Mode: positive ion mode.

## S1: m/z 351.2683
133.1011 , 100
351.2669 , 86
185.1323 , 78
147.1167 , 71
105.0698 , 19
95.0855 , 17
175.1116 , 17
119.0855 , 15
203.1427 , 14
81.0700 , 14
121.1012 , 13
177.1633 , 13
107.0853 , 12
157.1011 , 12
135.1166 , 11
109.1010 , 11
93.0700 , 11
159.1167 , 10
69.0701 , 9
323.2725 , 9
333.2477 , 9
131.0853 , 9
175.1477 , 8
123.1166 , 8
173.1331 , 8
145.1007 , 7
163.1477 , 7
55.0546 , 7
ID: Tentative composition C25H35O+. RT = 6.3 min.
Assigned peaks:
- 351.2669: precursor
- 323.2725: C24H35+ loss of CO
- 203.1427: C14H19O+
- 185.1323: C14H17+
- 177.1633: C13H21+
- 175.1477: C13H19+
- 175.1116: C12H15O+
- 173.1331: C13H17+
- 163.1477: C12H19+
- 159.1167: C12H15+
- 157.1011: C12H13+
- 147.1167: C11H15+
- 145.1007: C11H13+
- 131.0853: C10H11+
- 119.0855: C9H11+
- 109.1010: C8H13+
- 107.0853: C8H11+
- 105.0698: C8H9+
- 95.0855: C7H11+
- 93.0700: C7H9+
- 81.0700: C6H9+
- 69.0701: C5H9+
- 55.0546: C4H7+

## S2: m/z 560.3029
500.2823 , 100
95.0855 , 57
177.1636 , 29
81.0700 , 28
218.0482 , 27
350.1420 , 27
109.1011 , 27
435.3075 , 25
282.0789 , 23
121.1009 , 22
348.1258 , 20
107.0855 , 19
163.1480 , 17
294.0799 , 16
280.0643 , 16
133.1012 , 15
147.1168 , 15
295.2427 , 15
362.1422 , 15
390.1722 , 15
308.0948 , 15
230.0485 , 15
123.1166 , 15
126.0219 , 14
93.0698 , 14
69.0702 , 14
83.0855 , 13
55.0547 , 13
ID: Tentative composition C31H46NO6S+. RT = 6.1 min.
Assigned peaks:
- 500.2823: C29H42NO4S+ loss of C2H4O2
- 435.3075: C30H43S+
- 390.1722: C21H28NO4S+
- 362.1422: C19H24NO4S+
- 350.1420: C18H24NO4S+
- 348.1258: C18H22NO4S+
- 308.0948: C15H18NO4S+
- 295.2427: C22H31+
- 294.0799: C14H16NO4S+
- 282.0789: C13H16NO4S+
- 280.0643: C13H14NO4S+
- 230.0485: C9H12NO4S+
- 218.0482: C8H12NO4S+
- 177.1636: C13H21+
- 163.1480: C12H19+
- 147.1168: C11H15+
- 126.0219: C2H8NO3S+
- 109.1011: C8H13+
- 107.0855: C8H11+
- 95.0855: C7H11+
- 93.0698: C7H9+
- 83.0855: C6H11+
- 81.0700: C6H9+
- 69.0702: C5H9+
- 55.0547: C4H7+

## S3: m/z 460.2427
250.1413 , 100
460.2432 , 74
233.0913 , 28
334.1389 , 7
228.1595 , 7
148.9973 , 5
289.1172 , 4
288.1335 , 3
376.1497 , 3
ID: Ion C20H40NNaO7P+, likely [M+Na]+ of C20H40NO7P; structure open. RT = 6.0 min.
Assigned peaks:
- 460.2432: precursor
- 334.1389: C12H26NNaO6P+
- 250.1413: C12H21NNaO3+
- 233.0913: C8H19NaO4P+
- 228.1595: C12H22NO3+
- 148.9973: C2H7NaO4P+

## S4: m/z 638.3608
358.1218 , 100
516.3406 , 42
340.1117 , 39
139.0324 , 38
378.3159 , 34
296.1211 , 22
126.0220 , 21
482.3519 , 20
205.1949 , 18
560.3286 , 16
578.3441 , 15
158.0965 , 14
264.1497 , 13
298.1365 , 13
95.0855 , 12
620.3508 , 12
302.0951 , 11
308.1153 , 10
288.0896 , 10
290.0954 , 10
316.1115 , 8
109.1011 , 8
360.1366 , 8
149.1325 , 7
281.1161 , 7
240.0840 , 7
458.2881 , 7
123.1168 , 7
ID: Neutral losses: H2O to 620.3508. Fragments with one fitting formula: 158.0965 C11H12N+, 149.1325 C11H17+, 109.1011 C8H13+, 95.0855 C7H11+. No confident formula. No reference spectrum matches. RT = 5.9 min

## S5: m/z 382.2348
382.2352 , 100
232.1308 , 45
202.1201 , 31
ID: Tentative composition C22H33NNaO3+. RT = 5.9 min.
Assigned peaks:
- 382.2352: precursor
- 232.1308: C12H19NNaO2+
- 202.1201: C11H17NNaO+

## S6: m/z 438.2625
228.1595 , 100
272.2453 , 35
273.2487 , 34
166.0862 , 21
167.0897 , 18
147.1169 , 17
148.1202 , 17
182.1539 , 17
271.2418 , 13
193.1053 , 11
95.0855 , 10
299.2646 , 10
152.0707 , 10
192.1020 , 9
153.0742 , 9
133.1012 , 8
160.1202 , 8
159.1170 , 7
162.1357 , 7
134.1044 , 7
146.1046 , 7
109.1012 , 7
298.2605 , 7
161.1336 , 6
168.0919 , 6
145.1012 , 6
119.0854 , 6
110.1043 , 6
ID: Fragments with one fitting formula: 159.1170 C12H15+, 152.0707 C8H10NO2+, 147.1169 C11H15+, 145.1012 C11H13+, 119.0854 C9H11+, 109.1012 C8H13+, 95.0855 C7H11+. Candidate ion formulas, none certain: C19H40N3O6S+, score 0.23. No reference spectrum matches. RT = 6.0 min

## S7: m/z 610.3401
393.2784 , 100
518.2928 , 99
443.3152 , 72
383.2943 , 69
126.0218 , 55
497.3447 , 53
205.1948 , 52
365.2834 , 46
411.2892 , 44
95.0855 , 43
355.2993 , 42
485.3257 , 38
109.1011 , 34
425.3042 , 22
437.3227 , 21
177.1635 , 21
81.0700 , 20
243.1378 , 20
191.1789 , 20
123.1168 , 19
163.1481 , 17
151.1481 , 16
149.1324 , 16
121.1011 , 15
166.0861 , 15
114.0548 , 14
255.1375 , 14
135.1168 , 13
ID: Tentative composition C32H52NO8S+. RT = 6.2 min.
Assigned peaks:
- 518.2928: C29H44NO5S+ loss of C3H8O3
- 485.3257: C30H45O5+
- 443.3152: C28H43O4+
- 437.3227: C30H45S+
- 425.3042: C28H41O3+
- 411.2892: C27H39O3+
- 393.2784: C27H37O2+
- 383.2943: C26H39O2+
- 365.2834: C26H37O+
- 355.2993: C25H39O+
- 255.1375: C17H19O2+
- 243.1378: C16H19O2+
- 205.1948: C15H25+
- 191.1789: C14H23+
- 177.1635: C13H21+
- 166.0861: C9H12NO2+
- 163.1481: C12H19+
- 151.1481: C11H19+
- 149.1324: C11H17+
- 126.0218: C2H8NO3S+
- 114.0548: C5H8NO2+
- 109.1011: C8H13+
- 95.0855: C7H11+
- 81.0700: C6H9+

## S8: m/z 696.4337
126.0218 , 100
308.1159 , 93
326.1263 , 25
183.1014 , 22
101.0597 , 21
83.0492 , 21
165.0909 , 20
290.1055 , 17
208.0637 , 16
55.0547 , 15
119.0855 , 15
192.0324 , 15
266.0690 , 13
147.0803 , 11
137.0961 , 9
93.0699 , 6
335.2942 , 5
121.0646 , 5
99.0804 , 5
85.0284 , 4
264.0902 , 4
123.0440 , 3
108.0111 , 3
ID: Fragments with one fitting formula: 137.0961 C9H13O+, 121.0646 C8H9O+, 119.0855 C9H11+, 101.0597 C5H9O2+, 99.0804 C6H11O+, 93.0699 C7H9+, 83.0492 C5H7O+, 55.0547 C4H7+. No confident formula. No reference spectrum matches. RT = 6.1 min

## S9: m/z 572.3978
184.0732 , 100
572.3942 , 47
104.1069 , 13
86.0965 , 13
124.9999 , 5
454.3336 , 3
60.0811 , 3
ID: Fragments with one fitting formula: 104.1069 C5H14NO+, 86.0965 C5H12N+. No confident formula. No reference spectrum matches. RT = 6.5 min

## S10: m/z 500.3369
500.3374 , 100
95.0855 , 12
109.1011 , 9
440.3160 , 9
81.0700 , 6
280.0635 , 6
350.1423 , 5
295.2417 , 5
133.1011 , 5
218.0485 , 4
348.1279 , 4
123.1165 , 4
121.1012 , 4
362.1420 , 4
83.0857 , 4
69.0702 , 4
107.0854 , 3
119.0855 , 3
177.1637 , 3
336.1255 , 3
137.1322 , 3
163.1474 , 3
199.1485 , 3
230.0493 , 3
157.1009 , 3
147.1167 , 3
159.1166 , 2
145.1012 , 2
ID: Tentative composition C30H46NO5+. RT = 5.9 min.
Assigned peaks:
- 500.3374: precursor
- 440.3160: C28H42NO3+ loss of C2H4O2
- 295.2417: C22H31+
- 199.1485: C15H19+
- 177.1637: C13H21+
- 163.1474: C12H19+
- 159.1166: C12H15+
- 157.1009: C12H13+
- 147.1167: C11H15+
- 145.1012: C11H13+
- 137.1322: C10H17+
- 119.0855: C9H11+
- 109.1011: C8H13+
- 107.0854: C8H11+
- 95.0855: C7H11+
- 83.0857: C6H11+
- 81.0700: C6H9+
- 69.0702: C5H9+

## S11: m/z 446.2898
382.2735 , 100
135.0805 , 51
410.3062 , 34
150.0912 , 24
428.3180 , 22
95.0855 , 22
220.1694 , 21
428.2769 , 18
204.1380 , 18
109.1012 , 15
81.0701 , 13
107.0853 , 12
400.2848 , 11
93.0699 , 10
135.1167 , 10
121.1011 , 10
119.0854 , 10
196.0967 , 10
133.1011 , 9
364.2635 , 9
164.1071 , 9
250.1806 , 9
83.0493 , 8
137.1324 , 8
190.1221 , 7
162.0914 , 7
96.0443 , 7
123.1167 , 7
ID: Ion C26H40NO5+, likely [M+H]+ of C26H39NO5; structure open. RT = 6.0 min.
Assigned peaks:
- 400.2848: C25H38NO3+ loss of CH2O2
- 382.2735: C25H36NO2+ loss of CH2O2 + H2O
- 364.2635: C25H34NO+ loss of CH6O4
- 250.1806: C15H24NO2+
- 220.1694: C14H22NO+
- 204.1380: C13H18NO+
- 196.0967: C10H14NO3+
- 190.1221: C12H16NO+
- 164.1071: C10H14NO+
- 162.0914: C10H12NO+
- 150.0912: C9H12NO+
- 137.1324: C10H17+
- 135.0805: C9H11O+
- 119.0854: C9H11+
- 109.1012: C8H13+
- 107.0853: C8H11+
- 96.0443: C5H6NO+
- 95.0855: C7H11+
- 93.0699: C7H9+
- 83.0493: C5H7O+
- 81.0701: C6H9+

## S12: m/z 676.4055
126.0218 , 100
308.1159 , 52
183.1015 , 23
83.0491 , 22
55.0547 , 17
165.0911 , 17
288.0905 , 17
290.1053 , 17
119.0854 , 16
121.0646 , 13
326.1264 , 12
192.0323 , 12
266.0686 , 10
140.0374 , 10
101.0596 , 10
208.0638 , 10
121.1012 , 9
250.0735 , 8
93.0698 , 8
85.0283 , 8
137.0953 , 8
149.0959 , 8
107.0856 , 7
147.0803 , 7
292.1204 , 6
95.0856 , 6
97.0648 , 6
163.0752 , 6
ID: Fragments with one fitting formula: 149.0959 C10H13O+, 121.0646 C8H9O+, 119.0854 C9H11+, 107.0856 C8H11+, 101.0596 C5H9O2+, 97.0648 C6H9O+, 95.0856 C7H11+, 93.0698 C7H9+, 85.0283 C4H5O2+, 83.0491 C5H7O+, 55.0547 C4H7+. No confident formula. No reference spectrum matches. RT = 6.2 min

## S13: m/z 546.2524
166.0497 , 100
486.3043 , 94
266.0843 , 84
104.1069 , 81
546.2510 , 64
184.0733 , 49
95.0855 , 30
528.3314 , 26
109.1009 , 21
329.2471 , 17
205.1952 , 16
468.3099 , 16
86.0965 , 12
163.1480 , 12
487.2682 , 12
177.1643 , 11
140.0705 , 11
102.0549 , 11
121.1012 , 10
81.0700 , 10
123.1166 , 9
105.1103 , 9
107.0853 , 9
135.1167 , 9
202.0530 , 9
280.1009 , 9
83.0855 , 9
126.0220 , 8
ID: Fragments with one fitting formula: 163.1480 C12H19+, 140.0705 C7H10NO2+, 109.1009 C8H13+, 107.0853 C8H11+, 104.1069 C5H14NO+, 102.0549 C4H8NO2+, 95.0855 C7H11+, 86.0965 C5H12N+, 83.0855 C6H11+, 81.0700 C6H9+. No confident formula. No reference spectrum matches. RT = 6.4 min

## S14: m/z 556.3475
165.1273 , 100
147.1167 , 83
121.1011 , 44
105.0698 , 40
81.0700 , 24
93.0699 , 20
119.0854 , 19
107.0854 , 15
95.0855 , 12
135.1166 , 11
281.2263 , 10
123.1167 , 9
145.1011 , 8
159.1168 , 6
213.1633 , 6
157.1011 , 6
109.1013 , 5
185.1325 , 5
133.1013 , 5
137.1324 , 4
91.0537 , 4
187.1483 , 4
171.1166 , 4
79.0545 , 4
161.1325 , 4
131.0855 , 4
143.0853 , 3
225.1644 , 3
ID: Tentative composition C29H50NO9+. RT = 6.4 min.
Assigned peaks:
- 281.2263: C21H29+
- 213.1633: C16H21+
- 187.1483: C14H19+
- 185.1325: C14H17+
- 165.1273: C11H17O+
- 159.1168: C12H15+
- 157.1011: C12H13+
- 147.1167: C11H15+
- 145.1011: C11H13+
- 137.1324: C10H17+
- 119.0854: C9H11+
- 109.1013: C8H13+
- 107.0854: C8H11+
- 105.0698: C8H9+
- 95.0855: C7H11+
- 93.0699: C7H9+
- 91.0537: C7H7+
- 81.0700: C6H9+

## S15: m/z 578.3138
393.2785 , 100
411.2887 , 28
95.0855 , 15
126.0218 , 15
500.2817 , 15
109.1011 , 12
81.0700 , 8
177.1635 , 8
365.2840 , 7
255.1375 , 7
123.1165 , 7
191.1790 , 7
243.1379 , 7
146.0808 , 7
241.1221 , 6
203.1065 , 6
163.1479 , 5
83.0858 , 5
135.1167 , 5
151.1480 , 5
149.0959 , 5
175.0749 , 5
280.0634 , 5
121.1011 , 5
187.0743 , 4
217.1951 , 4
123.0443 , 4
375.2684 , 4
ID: Tentative composition C31H48NO7S+. RT = 6.2 min.
Assigned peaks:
- 500.2817: C29H42NO4S+ loss of C2H6O3
- 411.2887: C27H39O3+
- 393.2785: C27H37O2+
- 365.2840: C26H37O+
- 280.0634: C13H14NO4S+
- 255.1375: C17H19O2+
- 243.1379: C16H19O2+
- 241.1221: C16H17O2+
- 217.1951: C16H25+
- 203.1065: C13H15O2+
- 191.1790: C14H23+
- 187.0743: C12H11O2+
- 177.1635: C13H21+
- 175.0749: C11H11O2+
- 163.1479: C12H19+
- 151.1480: C11H19+
- 149.0959: C10H13O+
- 146.0808: C6H12NO3+
- 126.0218: C2H8NO3S+
- 109.1011: C8H13+
- 95.0855: C7H11+
- 83.0858: C6H11+
- 81.0700: C6H9+

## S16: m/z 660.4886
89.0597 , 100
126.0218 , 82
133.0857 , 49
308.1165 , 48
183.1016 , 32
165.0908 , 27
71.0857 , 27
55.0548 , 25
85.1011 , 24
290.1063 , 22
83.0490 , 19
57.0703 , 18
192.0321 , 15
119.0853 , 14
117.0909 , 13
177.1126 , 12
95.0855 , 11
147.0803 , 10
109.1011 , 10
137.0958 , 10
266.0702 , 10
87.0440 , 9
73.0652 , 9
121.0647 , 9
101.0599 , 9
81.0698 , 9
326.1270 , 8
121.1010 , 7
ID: Ion C32H70NO12+, likely [M+NH4]+ of C32H66O12; structure open. RT = 6.3 min.
Assigned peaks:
- 183.1016: C10H15O3+
- 177.1126: C8H17O4+
- 165.0908: C10H13O2+
- 147.0803: C10H11O+
- 137.0958: C9H13O+
- 121.0647: C8H9O+
- 119.0853: C9H11+
- 117.0909: C6H13O2+
- 109.1011: C8H13+
- 101.0599: C5H9O2+
- 95.0855: C7H11+
- 89.0597: C4H9O2+
- 87.0440: C4H7O2+
- 85.1011: C6H13+
- 83.0490: C5H7O+
- 81.0698: C6H9+
- 73.0652: C4H9O+
- 71.0857: C5H11+
- 57.0703: C4H9+
- 55.0548: C4H7+
Candidates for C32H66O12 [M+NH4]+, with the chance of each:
- 0.20 CCCCCCCCCCOCCOCCOCCOCCOCCOCCOCCOCCOCCOCCOCCO
- 0.80 other

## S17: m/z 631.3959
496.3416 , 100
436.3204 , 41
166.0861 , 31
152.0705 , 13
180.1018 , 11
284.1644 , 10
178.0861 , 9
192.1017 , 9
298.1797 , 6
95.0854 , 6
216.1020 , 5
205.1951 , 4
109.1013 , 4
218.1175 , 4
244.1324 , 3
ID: Fragments with one fitting formula: 152.0705 C8H10NO2+, 95.0854 C7H11+. Candidate ion formulas, none certain: C35H55N2O8+, score 0.17. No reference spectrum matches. RT = 6.5 min

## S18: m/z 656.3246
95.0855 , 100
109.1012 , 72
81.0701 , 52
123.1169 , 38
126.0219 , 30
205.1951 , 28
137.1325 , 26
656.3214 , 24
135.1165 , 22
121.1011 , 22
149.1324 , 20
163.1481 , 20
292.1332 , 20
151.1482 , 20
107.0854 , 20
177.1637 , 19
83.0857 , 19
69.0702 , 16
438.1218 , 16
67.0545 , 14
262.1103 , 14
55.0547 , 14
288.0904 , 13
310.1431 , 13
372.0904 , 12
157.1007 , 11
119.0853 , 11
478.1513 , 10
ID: Candidate ion formulas, none certain: C36H50NO8S+, score 0.75. If right, neutral C36H49NO8S, [M+H]+. If C36H50NO8S+: assigned ions: 478.1513 C23H28NO8S+, 438.1218 C20H24NO8S+, 372.0904 C19H18NO5S+, 310.1431 C19H20NO3+, 292.1332 C19H18NO2+, 288.0904 C12H18NO5S+, 262.1103 C11H20NO4S+, 205.1951 C15H25+, 177.1637 C13H21+, 163.1481 C12H19+, 157.1007 C12H13+, 151.1482 C11H19+, 149.1324 C11H17+, 137.1325 C10H17+, 126.0219 C2H8NO3S+, 119.0853 C9H11+, 109.1012 C8H13+, 107.0854 C8H11+, 95.0855 C7H11+, 83.0857 C6H11+, 81.0701 C6H9+, 69.0702 C5H9+, 67.0545 C5H7+, 55.0547 C4H7+. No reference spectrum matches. RT = 6.0 min

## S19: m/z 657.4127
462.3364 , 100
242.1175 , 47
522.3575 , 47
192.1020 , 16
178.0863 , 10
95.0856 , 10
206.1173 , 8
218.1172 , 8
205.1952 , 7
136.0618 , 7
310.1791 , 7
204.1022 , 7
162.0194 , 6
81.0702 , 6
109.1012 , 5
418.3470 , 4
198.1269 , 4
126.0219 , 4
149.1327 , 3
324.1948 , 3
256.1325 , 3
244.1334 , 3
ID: Fragments with one fitting formula: 136.0618 C5H6N5+, 109.1012 C8H13+, 95.0856 C7H11+, 81.0702 C6H9+. No confident formula. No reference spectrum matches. RT = 5.9 min

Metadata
Source given for the study: environmental samples
MS platform: Q Exactive
Study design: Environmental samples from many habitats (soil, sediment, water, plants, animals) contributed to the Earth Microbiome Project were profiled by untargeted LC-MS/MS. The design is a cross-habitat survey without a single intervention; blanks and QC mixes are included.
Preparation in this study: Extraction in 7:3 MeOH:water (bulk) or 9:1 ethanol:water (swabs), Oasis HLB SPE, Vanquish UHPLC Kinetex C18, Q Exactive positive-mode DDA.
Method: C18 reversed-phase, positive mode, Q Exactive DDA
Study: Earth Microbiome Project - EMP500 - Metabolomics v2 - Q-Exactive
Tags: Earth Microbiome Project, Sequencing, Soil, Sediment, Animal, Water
